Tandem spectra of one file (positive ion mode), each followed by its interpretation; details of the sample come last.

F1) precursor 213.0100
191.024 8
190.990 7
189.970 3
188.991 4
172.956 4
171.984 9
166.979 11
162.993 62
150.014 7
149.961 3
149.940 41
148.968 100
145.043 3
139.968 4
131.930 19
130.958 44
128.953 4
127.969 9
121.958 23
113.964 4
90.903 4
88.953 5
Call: Reads as inorganic or metal-containing ion. Confidence 0.80. tR 188 s.

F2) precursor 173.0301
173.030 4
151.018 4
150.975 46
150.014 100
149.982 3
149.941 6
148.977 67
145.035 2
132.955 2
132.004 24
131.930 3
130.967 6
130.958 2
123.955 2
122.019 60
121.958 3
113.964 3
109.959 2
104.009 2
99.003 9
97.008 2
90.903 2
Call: Reads as inorganic or metal-containing ion. Confidence 0.80. tR 188 s.

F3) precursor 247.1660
247.167 4 C12H19N6+ (precursor)
224.928 71
223.934 3
223.861 3
222.932 5
219.090 12
219.022 3
206.916 4
200.966 3
198.019 4
196.933 4
193.075 6
187.999 3
182.956 4
175.064 6
169.045 4
149.049 4
148.087 4
125.091 7
125.019 3
124.087 100 C6H10N3+
123.964 3
Call: Ion formula probably C12H19N6+. Another ion of the same compound would help confirm this. Confidence 0.79. tR 188 s.

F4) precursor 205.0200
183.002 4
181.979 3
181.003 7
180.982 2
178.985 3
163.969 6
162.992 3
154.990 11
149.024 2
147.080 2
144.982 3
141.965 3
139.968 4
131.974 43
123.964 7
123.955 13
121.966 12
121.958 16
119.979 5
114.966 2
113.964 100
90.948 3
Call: Reads as inorganic or metal-containing ion. Confidence 0.80. tR 189 s.

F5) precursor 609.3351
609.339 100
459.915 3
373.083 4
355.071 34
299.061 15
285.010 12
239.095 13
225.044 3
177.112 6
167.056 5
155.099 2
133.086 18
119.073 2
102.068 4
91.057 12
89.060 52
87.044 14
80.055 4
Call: Reads as siloxane background ion. This scan alone may not settle the call. Confidence 0.93. tR 189 s.

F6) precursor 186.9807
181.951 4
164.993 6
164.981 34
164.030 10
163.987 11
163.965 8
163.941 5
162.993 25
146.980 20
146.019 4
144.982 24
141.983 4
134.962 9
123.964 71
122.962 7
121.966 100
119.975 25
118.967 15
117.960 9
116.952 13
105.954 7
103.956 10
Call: Reads as inorganic or metal-containing ion. Confidence 0.80. tR 189 s.

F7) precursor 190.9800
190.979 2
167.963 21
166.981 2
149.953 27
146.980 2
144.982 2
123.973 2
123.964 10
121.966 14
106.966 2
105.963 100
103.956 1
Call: Reads as inorganic or metal-containing ion. Confidence 0.80. tR 190 s.

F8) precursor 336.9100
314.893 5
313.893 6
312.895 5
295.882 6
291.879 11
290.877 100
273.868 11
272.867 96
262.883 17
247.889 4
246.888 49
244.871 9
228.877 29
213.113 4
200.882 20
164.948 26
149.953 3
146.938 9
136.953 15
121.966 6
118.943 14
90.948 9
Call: Reads as inorganic or metal-containing ion. Confidence 0.80. tR 191 s.

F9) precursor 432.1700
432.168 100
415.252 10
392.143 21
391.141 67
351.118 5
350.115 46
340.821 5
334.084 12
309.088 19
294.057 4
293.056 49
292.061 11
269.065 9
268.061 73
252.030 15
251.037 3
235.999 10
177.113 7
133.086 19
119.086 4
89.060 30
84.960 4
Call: Unassigned. tR 192 s.

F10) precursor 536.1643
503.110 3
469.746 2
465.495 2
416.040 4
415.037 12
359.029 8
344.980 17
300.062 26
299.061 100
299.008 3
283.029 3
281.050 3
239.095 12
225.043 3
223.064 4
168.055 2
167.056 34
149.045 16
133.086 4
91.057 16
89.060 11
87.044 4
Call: Reads as siloxane background ion. Confidence 0.95. tR 195 s.

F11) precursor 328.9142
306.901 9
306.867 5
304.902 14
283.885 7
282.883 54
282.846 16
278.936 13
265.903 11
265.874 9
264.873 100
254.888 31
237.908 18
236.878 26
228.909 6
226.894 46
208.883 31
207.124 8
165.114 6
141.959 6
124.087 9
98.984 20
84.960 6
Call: Reads as inorganic or metal-containing ion. Confidence 0.80. tR 195 s.

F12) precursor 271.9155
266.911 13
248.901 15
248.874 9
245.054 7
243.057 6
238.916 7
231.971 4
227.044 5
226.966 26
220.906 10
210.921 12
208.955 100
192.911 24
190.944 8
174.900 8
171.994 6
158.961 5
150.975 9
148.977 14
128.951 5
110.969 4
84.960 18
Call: Reads as inorganic or metal-containing ion. Confidence 0.80. tR 195 s.

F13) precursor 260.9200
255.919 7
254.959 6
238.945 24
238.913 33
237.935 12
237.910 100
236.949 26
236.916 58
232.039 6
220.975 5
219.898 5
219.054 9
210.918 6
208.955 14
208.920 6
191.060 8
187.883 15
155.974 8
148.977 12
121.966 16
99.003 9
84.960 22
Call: Reads as inorganic or metal-containing ion. Confidence 0.80. tR 195 s.

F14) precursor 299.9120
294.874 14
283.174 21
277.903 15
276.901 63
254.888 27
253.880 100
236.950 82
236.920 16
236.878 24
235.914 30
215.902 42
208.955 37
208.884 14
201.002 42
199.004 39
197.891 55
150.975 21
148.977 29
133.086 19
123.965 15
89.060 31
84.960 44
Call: Reads as inorganic or metal-containing ion. Confidence 0.80. tR 197 s.

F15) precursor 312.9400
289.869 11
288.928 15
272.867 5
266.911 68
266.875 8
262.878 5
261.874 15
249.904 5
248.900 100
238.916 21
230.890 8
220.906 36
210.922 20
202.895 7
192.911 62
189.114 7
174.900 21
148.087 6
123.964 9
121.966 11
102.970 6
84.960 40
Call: Reads as inorganic or metal-containing ion. Confidence 0.80. tR 197 s.

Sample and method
Mass spectrometer: Q Exactive
Study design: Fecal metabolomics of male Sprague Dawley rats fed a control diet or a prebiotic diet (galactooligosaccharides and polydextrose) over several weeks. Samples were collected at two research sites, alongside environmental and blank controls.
Run details: run type: blank
Dataset: ONR RatStudy
